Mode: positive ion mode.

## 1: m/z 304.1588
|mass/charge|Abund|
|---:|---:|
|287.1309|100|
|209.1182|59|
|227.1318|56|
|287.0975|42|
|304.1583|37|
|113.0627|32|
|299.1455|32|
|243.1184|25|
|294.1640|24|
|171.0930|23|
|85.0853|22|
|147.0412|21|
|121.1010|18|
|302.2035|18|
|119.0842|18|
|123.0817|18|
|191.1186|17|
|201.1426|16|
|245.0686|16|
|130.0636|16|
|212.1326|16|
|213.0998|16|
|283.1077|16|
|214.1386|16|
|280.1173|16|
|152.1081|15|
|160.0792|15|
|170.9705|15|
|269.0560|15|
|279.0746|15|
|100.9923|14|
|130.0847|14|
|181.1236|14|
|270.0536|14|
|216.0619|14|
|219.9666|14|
Small ions: 152.1081 C9H14NO+, 123.0817 C8H11O+, 121.1010 C9H13+. It comes off at 2.9 min.

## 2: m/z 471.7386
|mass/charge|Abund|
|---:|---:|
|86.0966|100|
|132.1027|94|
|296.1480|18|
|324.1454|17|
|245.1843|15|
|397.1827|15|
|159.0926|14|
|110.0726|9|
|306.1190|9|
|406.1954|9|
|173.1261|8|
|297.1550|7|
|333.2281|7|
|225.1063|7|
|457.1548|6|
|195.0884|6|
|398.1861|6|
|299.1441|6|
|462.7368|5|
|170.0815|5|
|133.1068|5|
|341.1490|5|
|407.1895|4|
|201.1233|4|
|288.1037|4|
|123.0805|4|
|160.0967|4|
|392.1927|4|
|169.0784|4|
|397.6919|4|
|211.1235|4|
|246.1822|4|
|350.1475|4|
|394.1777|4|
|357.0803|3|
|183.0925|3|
Small ions: 159.0926 C10H11N2+, 86.0966 C5H12N+. Possible markers: 86.0966 (leucine or isoleucine immonium). It comes off at 2.8 min.

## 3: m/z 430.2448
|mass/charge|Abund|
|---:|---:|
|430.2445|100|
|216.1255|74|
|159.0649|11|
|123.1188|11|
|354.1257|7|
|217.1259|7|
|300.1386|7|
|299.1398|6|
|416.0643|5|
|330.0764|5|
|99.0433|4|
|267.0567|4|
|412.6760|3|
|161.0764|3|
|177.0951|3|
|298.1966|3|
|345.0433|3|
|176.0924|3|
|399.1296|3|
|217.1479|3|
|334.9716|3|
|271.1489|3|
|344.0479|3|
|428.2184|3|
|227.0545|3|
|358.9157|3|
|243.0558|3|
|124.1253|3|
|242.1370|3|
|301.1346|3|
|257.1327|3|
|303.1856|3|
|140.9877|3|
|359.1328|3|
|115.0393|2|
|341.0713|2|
Tentative composition C21H36NO8+. A better scan would help confirm this. It comes off at 2.7 min.

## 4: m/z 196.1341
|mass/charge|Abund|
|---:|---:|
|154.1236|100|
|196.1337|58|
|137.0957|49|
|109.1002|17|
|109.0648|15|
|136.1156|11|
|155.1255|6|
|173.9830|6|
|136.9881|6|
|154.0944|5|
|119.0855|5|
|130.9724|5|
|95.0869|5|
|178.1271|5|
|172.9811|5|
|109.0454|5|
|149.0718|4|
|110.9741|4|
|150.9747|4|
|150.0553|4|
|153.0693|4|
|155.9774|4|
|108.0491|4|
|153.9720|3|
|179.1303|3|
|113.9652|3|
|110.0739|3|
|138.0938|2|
Mass differences fit C2H2O to 154.1236. Ion formula C11H18NO2+; adduct and structure open. A better scan would help confirm this. It comes off at 2.6 min.

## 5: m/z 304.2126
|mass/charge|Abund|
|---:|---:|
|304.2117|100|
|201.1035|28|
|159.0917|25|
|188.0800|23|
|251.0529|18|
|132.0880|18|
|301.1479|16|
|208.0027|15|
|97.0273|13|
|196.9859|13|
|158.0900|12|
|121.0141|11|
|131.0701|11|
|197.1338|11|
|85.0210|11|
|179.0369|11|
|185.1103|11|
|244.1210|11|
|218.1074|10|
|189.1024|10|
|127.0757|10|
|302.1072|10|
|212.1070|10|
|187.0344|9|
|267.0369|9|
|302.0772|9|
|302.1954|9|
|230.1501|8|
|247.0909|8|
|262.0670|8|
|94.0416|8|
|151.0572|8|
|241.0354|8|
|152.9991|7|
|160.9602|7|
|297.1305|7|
Ion formula C15H30NO5+; adduct and structure open. A better scan would help confirm this. Some main peaks are unassigned, so the spectrum may be mixed. It comes off at 2.6 min.

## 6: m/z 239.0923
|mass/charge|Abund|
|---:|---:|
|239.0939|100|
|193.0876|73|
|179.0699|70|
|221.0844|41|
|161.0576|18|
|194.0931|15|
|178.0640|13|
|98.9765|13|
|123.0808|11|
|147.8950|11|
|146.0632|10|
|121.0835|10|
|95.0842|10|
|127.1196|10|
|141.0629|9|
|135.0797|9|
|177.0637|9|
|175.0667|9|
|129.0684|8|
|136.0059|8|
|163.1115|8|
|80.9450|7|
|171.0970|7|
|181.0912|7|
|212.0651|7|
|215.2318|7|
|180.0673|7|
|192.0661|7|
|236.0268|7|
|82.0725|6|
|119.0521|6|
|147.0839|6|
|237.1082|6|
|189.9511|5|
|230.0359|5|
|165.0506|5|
Mass differences fit CH2O2 to 193.0876. Main product ions: 193.0876 C11H13O3+, 123.0808 C8H11O+. Ion formula C12H15O5+; adduct and structure open. It comes off at 2.7 min.

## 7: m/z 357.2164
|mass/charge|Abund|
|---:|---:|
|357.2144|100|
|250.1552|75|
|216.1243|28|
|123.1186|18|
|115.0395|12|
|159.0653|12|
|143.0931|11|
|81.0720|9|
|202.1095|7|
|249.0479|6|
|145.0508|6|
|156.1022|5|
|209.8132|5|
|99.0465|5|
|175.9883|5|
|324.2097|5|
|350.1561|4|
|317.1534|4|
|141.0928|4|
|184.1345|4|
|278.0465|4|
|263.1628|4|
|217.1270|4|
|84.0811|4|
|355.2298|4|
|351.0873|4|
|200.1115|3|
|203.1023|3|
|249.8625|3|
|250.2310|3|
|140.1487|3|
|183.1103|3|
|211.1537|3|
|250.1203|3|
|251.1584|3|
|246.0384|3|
Small ions: 143.0931 C5H11N4O+, 115.0395 C5H7O3+, 84.0811 C5H10N+. It comes off at 2.8 min.

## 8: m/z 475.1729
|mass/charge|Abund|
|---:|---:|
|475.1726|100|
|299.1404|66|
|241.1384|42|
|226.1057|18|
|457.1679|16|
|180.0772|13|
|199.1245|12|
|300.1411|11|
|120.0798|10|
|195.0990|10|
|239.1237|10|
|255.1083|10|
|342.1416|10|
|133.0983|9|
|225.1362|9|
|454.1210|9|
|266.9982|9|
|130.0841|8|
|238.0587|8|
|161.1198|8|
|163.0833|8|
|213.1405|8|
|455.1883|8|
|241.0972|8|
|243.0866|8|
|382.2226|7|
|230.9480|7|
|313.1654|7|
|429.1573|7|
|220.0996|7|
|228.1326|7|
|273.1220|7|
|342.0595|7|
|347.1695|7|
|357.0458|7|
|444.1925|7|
Mass differences fit C6H8O6 to 299.1404. It comes off at 2.9 min.

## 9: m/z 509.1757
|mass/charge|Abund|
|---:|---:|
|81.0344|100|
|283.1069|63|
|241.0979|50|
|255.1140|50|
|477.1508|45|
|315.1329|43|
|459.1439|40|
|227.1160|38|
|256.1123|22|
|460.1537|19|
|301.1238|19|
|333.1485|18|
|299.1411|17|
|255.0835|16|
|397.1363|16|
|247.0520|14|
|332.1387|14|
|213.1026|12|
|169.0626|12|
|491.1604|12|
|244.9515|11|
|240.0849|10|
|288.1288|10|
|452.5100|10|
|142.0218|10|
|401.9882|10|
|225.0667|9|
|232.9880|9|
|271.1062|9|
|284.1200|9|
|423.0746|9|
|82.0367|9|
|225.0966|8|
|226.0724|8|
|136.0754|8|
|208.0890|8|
Mass differences fit CH4O to 477.1508. Small ions: 81.0344 C5H5O+. It comes off at 2.8 min.

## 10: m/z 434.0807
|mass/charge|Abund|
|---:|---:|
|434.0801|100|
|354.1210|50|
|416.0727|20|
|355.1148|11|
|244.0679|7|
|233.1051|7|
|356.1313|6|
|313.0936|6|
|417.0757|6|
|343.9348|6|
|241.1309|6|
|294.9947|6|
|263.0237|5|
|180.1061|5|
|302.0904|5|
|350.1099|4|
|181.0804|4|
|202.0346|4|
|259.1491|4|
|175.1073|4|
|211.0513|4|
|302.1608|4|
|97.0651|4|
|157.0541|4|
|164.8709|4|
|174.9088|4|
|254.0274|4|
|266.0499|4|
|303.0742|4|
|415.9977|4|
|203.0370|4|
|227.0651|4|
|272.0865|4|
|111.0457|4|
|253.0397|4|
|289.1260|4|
Mass differences fit H2O to 416.0727. Ion formula C17H18FN3NaO6S+; adduct and structure open. This ion alone may not settle the call. It comes off at 2.8 min.

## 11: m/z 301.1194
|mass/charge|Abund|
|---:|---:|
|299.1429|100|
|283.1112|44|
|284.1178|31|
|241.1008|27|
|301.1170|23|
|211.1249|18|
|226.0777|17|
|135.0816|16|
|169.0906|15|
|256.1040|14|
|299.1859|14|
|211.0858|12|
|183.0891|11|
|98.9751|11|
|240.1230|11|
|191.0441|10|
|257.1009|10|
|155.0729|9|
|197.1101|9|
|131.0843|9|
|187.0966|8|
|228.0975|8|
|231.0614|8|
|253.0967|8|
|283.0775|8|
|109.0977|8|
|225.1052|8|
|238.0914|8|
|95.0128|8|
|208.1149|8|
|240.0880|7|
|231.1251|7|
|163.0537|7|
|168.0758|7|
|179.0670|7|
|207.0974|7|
Peaks explained: 211.1249 C14H15N2+, 135.0816 C9H11O+, 95.0128 C5H3O2+. Tentative composition C16H17N2O4+. Some main peaks are unassigned, so the spectrum may be mixed. It comes off at 2.8 min.

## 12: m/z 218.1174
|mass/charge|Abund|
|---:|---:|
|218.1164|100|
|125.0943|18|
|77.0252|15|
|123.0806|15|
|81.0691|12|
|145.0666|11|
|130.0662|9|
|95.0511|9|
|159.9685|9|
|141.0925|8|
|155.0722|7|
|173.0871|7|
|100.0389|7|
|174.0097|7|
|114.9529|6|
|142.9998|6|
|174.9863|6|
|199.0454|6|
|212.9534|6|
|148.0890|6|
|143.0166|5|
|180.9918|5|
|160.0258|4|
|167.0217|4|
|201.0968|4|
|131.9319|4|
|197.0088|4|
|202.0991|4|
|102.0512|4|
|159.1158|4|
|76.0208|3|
Small ions: 141.0925 C8H13O2+, 130.0662 C9H8N+. Possible markers: 130.0662 (indole methylene). It comes off at 2.6 min.

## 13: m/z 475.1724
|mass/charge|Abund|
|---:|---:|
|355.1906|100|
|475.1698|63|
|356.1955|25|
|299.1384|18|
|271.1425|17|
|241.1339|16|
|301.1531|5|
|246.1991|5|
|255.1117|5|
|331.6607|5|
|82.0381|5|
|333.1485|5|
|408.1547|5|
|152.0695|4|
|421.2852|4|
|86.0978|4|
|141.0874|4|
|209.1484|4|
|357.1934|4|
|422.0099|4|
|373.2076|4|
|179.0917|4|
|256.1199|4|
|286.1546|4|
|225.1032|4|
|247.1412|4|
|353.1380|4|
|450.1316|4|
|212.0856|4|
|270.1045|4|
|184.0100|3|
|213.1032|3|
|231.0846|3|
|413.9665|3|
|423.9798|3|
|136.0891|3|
No annotation. It comes off at 2.8 min.

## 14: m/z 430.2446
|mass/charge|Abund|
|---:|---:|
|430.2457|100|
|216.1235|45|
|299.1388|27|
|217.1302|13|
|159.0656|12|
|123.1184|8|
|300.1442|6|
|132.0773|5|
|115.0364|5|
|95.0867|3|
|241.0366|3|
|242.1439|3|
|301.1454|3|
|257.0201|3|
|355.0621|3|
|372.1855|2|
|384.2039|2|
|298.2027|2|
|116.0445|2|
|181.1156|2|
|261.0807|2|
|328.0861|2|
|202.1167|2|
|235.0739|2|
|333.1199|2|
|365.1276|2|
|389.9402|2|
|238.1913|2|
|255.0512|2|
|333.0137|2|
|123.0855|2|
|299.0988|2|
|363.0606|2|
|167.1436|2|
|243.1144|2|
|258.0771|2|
[M+H]+ of C21H35NO8; best candidate, uncertain: COC(=O)CCC(=O)OCCN1C(C)(C)CC(OC(=O)CCC(=O)OC)CC1(C)C. Likely class: Carboxylic acids and derivatives. A better scan would help confirm this. It comes off at 2.7 min.
Structure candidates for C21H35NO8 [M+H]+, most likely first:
  COC(=O)CCC(=O)OCCN1C(C)(C)CC(OC(=O)CCC(=O)OC)CC1(C)C 0.63
  other 0.37

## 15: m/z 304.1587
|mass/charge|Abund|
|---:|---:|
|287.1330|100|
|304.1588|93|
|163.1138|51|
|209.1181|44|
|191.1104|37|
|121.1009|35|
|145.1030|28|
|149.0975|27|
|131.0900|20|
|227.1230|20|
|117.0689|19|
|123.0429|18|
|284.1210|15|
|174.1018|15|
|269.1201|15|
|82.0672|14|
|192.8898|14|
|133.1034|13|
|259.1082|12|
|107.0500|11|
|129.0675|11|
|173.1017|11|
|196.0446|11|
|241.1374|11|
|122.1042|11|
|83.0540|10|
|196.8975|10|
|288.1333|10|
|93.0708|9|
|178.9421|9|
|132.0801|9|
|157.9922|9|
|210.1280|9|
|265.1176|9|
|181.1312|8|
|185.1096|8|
Mass differences fit NH3 to 287.1330. Fragment formulas: 287.1330 C14H23O4S+, 209.1181 C12H17O3+, 191.1104 C9H19O2S+, 121.1009 C9H13+. Tentative composition C14H26NO4S+. It comes off at 2.8 min.

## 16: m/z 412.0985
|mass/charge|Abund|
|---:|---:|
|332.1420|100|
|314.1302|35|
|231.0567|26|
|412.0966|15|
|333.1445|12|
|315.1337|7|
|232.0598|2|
Mass differences fit SO3 to 332.1420. Peaks explained: 332.1420 C17H19FN3O3+, 314.1302 C17H17FN3O2+. [M+H]+ of C17H18FN3O6S, probably sulfociprofloxacin, O=C(O)c1cn(C2CC2)c2cc(N3CCN(S(=O)(=O)O)CC3)c(F)cc2c1=O. Likely class: Quinolines and derivatives. It comes off at 2.8 min.
Structure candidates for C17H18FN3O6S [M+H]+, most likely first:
  sulfociprofloxacin, O=C(O)c1cn(C2CC2)c2cc(N3CCN(S(=O)(=O)O)CC3)c(F)cc2c1=O 0.77
  other 0.23

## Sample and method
Sample origin: Homo sapiens
MS platform: maXis 4G
Preparation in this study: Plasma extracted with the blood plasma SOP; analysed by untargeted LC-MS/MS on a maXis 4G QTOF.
Clinical group: liver cirrhosis
Material: blood plasma
Dataset: Nobel twin study blood plasma
Tags: blood, serum, twins, NAFLD, Cirrhosis
MassIVE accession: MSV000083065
